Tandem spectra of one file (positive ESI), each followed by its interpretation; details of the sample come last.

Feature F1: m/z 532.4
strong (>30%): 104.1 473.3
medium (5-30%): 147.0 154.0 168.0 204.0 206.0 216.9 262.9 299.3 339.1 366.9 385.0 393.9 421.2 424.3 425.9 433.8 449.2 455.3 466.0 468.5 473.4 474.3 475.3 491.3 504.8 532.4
A weak lead: LPC O-18:0, C26H56NO6P, [M+Na]+. This scan alone may not settle the call. (p = 0.53). It comes off at 7.0 min.

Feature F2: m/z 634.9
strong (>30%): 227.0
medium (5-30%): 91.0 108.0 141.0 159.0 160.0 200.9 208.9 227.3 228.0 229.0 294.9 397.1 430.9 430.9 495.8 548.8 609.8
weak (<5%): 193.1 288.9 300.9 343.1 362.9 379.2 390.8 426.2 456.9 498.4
Likely inorganic or metal-containing ion. This scan alone may not settle the call. (p = 0.72). It comes off at 9.9 min.

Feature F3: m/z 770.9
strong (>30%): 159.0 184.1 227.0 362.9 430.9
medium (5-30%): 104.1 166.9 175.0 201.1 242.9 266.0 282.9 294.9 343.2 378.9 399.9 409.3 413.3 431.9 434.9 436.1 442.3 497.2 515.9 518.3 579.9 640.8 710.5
Reads as salt cluster ion (C11H7O18F6Na10+). This scan alone may not settle the call. (p = 0.84). It comes off at 9.8 min.

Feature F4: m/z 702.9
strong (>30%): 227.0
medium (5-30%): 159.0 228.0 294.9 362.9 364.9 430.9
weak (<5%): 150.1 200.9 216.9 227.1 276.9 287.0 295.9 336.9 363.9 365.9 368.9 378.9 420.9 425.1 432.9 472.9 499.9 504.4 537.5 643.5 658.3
Reads as salt cluster ion (C10O10F15Na6+). (p = 0.64). It comes off at 11.7 min.

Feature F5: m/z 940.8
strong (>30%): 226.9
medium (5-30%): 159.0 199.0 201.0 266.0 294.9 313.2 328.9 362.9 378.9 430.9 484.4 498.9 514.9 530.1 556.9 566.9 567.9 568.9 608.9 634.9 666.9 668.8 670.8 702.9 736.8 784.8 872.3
Tentative composition C60H110NO6+. It comes off at 12.4 min.

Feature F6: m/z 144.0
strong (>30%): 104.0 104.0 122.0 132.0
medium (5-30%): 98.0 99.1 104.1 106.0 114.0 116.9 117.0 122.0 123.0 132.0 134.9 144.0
Likely inorganic or metal-containing ion. This scan alone may not settle the call. (p = 0.53). It comes off at 13.3 min.

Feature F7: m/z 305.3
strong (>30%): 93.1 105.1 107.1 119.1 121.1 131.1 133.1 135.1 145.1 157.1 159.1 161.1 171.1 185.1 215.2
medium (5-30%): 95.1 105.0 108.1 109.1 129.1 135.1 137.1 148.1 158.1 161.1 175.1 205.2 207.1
Tentative composition C20H33O2+. (p = 0.87). It comes off at 7.9 min.

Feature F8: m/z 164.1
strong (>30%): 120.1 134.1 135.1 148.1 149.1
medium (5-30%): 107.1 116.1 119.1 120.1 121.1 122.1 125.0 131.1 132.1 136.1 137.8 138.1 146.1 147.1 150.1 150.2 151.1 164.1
Likely formula C11H17N ([M+H]+, ion C11H18N+). This scan alone may not settle the call. (p = 0.88). It comes off at 11.4 min.

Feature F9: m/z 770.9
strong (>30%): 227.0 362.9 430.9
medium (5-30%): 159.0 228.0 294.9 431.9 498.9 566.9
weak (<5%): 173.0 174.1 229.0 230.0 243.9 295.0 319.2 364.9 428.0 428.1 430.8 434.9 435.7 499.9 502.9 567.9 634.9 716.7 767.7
Reads as salt cluster ion (C11H7O18F6Na10+). This scan alone may not settle the call. (p = 0.76). It comes off at 12.5 min.

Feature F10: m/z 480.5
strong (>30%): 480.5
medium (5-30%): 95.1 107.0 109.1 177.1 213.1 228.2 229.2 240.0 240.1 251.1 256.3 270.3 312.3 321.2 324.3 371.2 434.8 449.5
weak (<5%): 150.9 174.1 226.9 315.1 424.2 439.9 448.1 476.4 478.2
Tentative composition C32H66NO+. It comes off at 11.3 min.

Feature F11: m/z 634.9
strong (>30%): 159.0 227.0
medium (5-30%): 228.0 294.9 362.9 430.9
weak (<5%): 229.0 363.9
Likely inorganic or metal-containing ion. (p = 0.80). It comes off at 13.2 min.

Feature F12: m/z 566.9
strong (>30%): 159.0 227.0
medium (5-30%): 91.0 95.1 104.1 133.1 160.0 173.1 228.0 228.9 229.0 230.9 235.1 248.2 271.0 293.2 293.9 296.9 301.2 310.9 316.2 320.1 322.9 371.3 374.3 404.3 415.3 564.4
Likely inorganic or metal-containing ion. This scan alone may not settle the call. (p = 0.65). It comes off at 9.4 min.

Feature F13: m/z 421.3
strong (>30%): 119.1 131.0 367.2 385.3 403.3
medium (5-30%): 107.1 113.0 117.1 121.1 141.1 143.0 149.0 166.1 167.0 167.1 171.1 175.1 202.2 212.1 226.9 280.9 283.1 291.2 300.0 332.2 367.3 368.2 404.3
Tentative composition C25H41O5+. This scan alone may not settle the call. It comes off at 7.3 min.

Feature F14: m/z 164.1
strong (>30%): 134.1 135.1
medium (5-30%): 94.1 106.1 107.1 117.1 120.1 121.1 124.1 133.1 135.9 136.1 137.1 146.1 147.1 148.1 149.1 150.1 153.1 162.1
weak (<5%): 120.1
Likely formula C11H17N ([M+H]+, ion C11H18N+). This scan alone may not settle the call. (p = 0.89). It comes off at 10.8 min.

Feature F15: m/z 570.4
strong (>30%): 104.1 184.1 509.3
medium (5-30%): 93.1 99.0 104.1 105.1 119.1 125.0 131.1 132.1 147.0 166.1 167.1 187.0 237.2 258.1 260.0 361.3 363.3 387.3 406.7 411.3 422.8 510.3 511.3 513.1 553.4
A weak lead: LPC 22:5, C30H52NO7P, [M+H]+. (p = 0.58). It comes off at 6.2 min.

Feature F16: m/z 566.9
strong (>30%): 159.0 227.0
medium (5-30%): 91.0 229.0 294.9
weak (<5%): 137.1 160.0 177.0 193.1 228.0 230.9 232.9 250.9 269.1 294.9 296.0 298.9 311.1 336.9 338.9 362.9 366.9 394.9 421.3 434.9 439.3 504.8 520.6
Likely inorganic or metal-containing ion. (p = 0.80). It comes off at 11.6 min.

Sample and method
Species: Acropora yongei
Acquired on: maXis
Sample metadata: extract: 70% methanol; material: coral tissue extract; method: C18 UPLC, positive ESI, maXis Q-TOF
Project: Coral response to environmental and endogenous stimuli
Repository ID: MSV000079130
